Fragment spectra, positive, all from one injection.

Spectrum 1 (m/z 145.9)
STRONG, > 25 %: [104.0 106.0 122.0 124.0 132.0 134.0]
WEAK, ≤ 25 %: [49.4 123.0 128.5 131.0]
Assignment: Likely inorganic or metal-containing ion. A better scan would help confirm this. Confidence 0.64. Observed at 214 s.

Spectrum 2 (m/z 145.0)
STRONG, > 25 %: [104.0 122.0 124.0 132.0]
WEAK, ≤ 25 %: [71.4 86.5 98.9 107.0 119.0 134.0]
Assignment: Likely inorganic or metal-containing ion. A better scan would help confirm this. Confidence 0.69. Observed at 354 s.

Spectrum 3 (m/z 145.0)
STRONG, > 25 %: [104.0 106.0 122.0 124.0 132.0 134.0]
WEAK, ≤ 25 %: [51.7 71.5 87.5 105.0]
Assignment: Likely inorganic or metal-containing ion. A better scan would help confirm this. Confidence 0.66. Observed at 386 s.

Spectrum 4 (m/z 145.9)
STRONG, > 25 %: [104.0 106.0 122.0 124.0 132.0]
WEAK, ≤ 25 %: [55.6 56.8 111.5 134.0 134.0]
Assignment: Likely inorganic or metal-containing ion. A better scan would help confirm this. Confidence 0.51. Observed at 452 s.

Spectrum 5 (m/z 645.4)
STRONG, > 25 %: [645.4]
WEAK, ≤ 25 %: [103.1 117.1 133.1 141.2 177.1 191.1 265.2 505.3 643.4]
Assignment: Best ion formula, uncertain: C42H62O3P+. This ion alone may not settle the call. Observed at 658 s.

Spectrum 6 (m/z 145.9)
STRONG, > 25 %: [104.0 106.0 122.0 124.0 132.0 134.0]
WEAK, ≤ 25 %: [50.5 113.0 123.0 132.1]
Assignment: Likely inorganic or metal-containing ion. A better scan would help confirm this. Confidence 0.70. Observed at 696 s.

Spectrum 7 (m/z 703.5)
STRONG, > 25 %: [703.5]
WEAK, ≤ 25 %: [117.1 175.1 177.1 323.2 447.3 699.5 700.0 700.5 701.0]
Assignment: Best ion formula, uncertain: C39H77NO7P+. The selected precursor is its M+1 isotope peak. Observed at 900 s.

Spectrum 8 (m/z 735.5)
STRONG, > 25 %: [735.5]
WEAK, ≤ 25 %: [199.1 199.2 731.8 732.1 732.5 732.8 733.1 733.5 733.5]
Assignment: Best ion formula, uncertain: C40H73NaO8P+. This ion alone may not settle the call. Observed at 905 s.

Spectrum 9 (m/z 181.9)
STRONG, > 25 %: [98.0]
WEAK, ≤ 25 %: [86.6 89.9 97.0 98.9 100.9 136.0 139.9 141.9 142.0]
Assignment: Likely inorganic or metal-containing ion. A better scan would help confirm this. Confidence 0.76. Observed at 929 s.

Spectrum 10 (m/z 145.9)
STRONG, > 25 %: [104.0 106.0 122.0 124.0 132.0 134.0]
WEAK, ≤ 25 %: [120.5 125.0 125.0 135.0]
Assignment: Likely inorganic or metal-containing ion. A better scan would help confirm this. Confidence 0.70. Observed at 934 s.

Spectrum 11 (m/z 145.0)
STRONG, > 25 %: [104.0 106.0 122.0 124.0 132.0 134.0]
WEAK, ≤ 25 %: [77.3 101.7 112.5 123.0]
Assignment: Likely inorganic or metal-containing ion. A better scan would help confirm this. Confidence 0.72. Observed at 1102 s.

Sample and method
Instrument: maXis
Method: aqueous extract, maXis
Run type: blank
Study: Human dataset
Keywords: Human, Gastrointestinal tract
Repository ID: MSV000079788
